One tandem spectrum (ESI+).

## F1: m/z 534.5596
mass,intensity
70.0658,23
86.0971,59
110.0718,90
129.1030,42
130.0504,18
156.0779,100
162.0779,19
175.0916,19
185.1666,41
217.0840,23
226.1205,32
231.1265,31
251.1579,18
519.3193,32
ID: Candidate ion formulas, none certain: C36H72NO+ (score 0.39, explains 39%). Low-mass fragments fit 86.0971 C5H12N+, 70.0658 C4H8N+. Commonly read as 86.0971 (leucine or isoleucine immonium), 70.0658 (proline immonium), though other structures fit. It comes off at 179 s.

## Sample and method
Organism or sample type: Mus musculus
Instrument: impact
Run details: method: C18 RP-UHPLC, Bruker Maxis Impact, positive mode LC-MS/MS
Keywords: GNPS, Metabolomics, mus musculus
Accession: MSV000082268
